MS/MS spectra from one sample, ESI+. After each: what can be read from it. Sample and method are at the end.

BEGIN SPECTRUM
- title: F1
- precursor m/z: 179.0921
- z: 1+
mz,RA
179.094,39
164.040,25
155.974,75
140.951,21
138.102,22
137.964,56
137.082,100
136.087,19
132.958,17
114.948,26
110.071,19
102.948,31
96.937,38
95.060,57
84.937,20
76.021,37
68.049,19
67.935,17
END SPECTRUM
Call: The ion is C8H11N4O+. A better scan would help confirm this. It comes off at 5.6 min.

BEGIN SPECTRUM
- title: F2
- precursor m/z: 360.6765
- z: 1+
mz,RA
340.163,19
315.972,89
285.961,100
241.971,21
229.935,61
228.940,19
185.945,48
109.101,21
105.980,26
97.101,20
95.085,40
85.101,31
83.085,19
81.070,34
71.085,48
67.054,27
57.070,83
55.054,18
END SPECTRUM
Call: Low-mass fragments fit 109.101 C8H13+, 97.101 C7H13+, 95.085 C7H11+, 85.101 C6H13+, 83.085 C6H11+, 81.070 C6H9+, 71.085 C5H11+, 67.054 C5H7+, 57.070 C4H9+, 55.054 C4H7+. It comes off at 5.7 min.

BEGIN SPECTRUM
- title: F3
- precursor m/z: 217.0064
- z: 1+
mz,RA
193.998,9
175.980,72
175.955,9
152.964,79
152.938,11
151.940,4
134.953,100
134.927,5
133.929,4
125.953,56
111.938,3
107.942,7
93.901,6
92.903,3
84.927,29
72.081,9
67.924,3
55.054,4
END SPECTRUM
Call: Likely inorganic or metal-containing ion. It comes off at 5.8 min.

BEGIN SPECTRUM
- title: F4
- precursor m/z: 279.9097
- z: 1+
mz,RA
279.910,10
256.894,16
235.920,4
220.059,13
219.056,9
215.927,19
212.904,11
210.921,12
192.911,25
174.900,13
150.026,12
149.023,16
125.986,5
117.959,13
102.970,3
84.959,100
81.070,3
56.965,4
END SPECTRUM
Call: Likely inorganic or metal-containing ion. It comes off at 5.8 min.

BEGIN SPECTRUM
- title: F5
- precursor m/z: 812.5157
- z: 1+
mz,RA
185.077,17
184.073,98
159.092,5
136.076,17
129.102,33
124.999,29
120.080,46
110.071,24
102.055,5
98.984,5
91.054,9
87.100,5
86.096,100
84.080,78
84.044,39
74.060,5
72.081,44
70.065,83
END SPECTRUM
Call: Low-mass fragments fit 136.076 C8H10NO+, 129.102 C6H13N2O+, 120.080 C8H10N+, 110.071 C5H8N3+, 102.055 C4H8NO2+, 91.054 C7H7+, 86.096 C5H12N+, 84.080 C5H10N+, 84.044 C4H6NO+, 74.060 C3H8NO+, 72.081 C4H10N+, 70.065 C4H8N+. It comes off at 5.8 min.

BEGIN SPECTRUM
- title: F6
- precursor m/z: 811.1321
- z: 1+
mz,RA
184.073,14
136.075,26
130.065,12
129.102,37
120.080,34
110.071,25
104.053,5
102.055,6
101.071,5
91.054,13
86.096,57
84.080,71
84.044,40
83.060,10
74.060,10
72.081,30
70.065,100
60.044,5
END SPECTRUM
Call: Low-mass fragments fit 136.075 C8H10NO+, 130.065 C9H8N+, 129.102 C6H13N2O+, 120.080 C8H10N+, 110.071 C5H8N3+, 102.055 C4H8NO2+, 101.071 C4H9N2O+, 91.054 C7H7+, 86.096 C5H12N+, 84.080 C5H10N+, 84.044 C4H6NO+, 83.060 C4H7N2+, 74.060 C3H8NO+, 72.081 C4H10N+, 70.065 C4H8N+, 60.044 C2H6NO+. It comes off at 5.9 min.

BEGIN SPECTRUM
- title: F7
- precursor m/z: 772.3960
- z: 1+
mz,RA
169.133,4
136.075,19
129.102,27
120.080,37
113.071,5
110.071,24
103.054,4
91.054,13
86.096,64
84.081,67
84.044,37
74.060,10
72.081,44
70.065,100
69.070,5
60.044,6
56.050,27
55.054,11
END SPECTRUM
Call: Low-mass fragments fit 136.075 C8H10NO+, 129.102 C6H13N2O+, 120.080 C8H10N+, 110.071 C5H8N3+, 91.054 C7H7+, 86.096 C5H12N+, 84.081 C5H10N+, 84.044 C4H6NO+, 74.060 C3H8NO+, 72.081 C4H10N+, 70.065 C4H8N+, 60.044 C2H6NO+, 56.050 C3H6N+, 55.054 C4H7+. It comes off at 6.0 min.

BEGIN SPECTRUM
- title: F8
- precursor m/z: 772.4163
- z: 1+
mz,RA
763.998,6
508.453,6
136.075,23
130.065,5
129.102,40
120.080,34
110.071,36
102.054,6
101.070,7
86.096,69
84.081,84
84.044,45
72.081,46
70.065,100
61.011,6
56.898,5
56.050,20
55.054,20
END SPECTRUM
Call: Low-mass fragments fit 136.075 C8H10NO+, 130.065 C9H8N+, 129.102 C6H13N2O+, 120.080 C8H10N+, 110.071 C5H8N3+, 102.054 C4H8NO2+, 101.070 C4H9N2O+, 86.096 C5H12N+, 84.081 C5H10N+, 84.044 C4H6NO+, 72.081 C4H10N+, 70.065 C4H8N+, 56.050 C3H6N+, 55.054 C4H7+. It comes off at 6.0 min.

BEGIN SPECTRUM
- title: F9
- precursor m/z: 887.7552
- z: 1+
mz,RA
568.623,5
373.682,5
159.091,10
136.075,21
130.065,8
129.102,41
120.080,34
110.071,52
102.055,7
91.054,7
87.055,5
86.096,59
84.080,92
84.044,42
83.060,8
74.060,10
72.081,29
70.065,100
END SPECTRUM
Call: Low-mass fragments fit 159.091 C10H11N2+, 136.075 C8H10NO+, 130.065 C9H8N+, 129.102 C6H13N2O+, 120.080 C8H10N+, 110.071 C5H8N3+, 102.055 C4H8NO2+, 91.054 C7H7+, 87.055 C3H7N2O+, 86.096 C5H12N+, 84.080 C5H10N+, 84.044 C4H6NO+, 83.060 C4H7N2+, 74.060 C3H8NO+, 72.081 C4H10N+, 70.065 C4H8N+. It comes off at 6.0 min.

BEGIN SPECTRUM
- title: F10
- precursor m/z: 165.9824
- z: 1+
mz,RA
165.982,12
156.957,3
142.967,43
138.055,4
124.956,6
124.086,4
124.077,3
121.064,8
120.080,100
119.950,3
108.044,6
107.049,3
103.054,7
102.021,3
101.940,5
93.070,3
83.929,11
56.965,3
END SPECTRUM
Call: Likely chromium adduct ion: CrC4H6N2O2+. It comes off at 6.1 min.

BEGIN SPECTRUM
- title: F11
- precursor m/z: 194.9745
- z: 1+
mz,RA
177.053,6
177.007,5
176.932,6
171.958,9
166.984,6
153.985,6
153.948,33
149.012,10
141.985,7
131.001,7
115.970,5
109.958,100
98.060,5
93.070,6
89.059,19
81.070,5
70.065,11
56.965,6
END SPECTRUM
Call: Unknown. It comes off at 6.8 min.

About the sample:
Mass spectrometer: Q Exactive
Sample: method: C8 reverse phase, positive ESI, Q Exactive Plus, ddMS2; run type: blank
Title: Mice GIMap Stomach Positive
Accession: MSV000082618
